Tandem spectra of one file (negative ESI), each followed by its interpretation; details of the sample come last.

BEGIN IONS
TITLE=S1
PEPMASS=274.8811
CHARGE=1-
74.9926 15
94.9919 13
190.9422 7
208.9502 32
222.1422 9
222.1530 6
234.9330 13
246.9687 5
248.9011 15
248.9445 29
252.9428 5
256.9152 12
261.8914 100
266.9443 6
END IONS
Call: Likely inorganic or metal-containing ion. Estimated probability 0.65. It comes off at 23.3 min. Collision energy 35.

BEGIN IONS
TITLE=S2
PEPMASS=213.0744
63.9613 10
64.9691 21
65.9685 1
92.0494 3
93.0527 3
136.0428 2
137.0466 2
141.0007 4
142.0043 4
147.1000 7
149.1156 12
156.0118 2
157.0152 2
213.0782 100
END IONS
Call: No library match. No formula scored well. Small ions: 92.0494 C6H6N-. The spectrum may be mixed. It comes off at 22.6 min. Collision energy 35.

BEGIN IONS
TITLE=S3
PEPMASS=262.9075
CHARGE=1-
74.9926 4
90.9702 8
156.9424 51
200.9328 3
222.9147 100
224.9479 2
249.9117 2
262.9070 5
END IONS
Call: Likely inorganic or metal-containing ion. Estimated probability 0.80. It comes off at 23.0 min. Collision energy 35.

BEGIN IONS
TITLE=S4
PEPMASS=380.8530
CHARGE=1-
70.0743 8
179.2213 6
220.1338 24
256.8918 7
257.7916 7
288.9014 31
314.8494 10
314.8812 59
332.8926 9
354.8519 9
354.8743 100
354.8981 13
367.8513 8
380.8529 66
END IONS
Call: Likely inorganic or metal-containing ion. Estimated probability 0.80. It comes off at 21.6 min. Collision energy 35.

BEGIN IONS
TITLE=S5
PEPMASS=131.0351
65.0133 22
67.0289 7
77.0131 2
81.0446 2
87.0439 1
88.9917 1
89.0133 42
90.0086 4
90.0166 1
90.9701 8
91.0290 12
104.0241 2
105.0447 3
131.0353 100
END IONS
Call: The ion at 65.0133 would be the monomer if this is a proton-bound dimer. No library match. No formula scored well. Small ions: 67.0289 C3H3N2-. It comes off at 22.0 min. Collision energy 35.

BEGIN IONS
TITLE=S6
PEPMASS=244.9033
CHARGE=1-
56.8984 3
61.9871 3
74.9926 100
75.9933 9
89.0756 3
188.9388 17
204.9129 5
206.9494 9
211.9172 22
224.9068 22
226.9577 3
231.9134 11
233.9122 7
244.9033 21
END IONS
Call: Likely inorganic or metal-containing ion. Estimated probability 0.80. It comes off at 23.3 min. Collision energy 35.

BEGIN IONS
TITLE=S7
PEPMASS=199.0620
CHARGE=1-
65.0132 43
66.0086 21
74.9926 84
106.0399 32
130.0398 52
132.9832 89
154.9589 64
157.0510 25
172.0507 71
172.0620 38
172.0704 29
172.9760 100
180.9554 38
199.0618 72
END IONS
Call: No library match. No formula scored well. Losses from the precursor: HCN to 172.0507. Small ions: 130.0398 C7H4N3-, 106.0399 C5H4N3-. The spectrum may be mixed. It comes off at 22.1 min. Collision energy 35.

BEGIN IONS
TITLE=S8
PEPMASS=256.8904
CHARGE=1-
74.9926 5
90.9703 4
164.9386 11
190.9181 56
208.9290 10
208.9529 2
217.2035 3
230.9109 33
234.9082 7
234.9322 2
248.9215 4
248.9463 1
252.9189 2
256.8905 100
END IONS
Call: Likely inorganic or metal-containing ion. Estimated probability 0.80. It comes off at 22.4 min. Collision energy 35.

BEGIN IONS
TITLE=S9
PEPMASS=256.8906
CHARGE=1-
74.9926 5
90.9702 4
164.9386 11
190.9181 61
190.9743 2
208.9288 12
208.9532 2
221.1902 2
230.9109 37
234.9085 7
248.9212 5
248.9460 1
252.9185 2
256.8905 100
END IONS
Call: Likely inorganic or metal-containing ion. Estimated probability 0.80. It comes off at 23.3 min. Collision energy 35.

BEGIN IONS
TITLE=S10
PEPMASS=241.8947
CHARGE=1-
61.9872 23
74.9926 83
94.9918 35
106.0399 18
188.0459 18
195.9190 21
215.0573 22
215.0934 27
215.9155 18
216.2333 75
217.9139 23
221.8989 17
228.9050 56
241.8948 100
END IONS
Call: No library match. No formula scored well. It comes off at 23.4 min. Collision energy 35.

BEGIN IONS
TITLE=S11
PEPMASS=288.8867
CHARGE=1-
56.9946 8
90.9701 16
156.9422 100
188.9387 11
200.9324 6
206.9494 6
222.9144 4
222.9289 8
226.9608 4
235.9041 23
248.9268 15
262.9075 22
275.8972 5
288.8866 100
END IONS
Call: Likely inorganic or metal-containing ion. Estimated probability 0.80. It comes off at 23.6 min. Collision energy 35.

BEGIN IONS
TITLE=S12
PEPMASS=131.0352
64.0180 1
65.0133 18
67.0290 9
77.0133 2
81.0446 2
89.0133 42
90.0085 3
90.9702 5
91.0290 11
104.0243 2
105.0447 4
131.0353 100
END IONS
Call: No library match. No formula scored well. Small ions: 67.0290 C3H3N2-. It comes off at 22.9 min. Collision energy 35.

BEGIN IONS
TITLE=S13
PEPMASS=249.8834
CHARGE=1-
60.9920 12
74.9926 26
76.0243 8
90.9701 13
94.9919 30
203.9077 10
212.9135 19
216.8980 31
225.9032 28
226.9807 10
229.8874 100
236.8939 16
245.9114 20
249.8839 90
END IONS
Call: Likely inorganic or metal-containing ion. Estimated probability 0.80. It comes off at 23.2 min. Collision energy 35.

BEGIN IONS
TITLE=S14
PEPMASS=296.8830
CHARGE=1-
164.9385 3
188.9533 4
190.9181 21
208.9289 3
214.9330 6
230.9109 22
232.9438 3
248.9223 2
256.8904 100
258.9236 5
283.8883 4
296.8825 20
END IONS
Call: Likely inorganic or metal-containing ion. Estimated probability 0.80. It comes off at 21.2 min. Collision energy 35.

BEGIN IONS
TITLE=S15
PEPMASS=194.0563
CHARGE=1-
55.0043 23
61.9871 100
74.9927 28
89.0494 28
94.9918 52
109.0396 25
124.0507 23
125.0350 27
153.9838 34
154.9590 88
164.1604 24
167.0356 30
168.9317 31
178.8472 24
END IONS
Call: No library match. No formula scored well. Small ions: 109.0396 C5H5N2O-. It comes off at 22.2 min. Collision energy 35.

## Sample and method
MS platform: Q Exactive
Study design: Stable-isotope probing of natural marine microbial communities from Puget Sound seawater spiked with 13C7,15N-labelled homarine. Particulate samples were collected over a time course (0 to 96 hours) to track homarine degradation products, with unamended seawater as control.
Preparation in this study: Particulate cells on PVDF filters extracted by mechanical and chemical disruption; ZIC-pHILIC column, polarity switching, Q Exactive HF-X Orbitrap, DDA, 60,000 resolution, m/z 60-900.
This injection: method: HILIC negative mode DDA; treatment: 13C7,15N-labelled homarine; setting: Puget Sound seawater, 8 m depth, summer; time: 12 hours; latitude and longitude as deposited: 48.15 N, 123.01 W; material: marine particulate matter on filter; dose: 90 nM
Dataset: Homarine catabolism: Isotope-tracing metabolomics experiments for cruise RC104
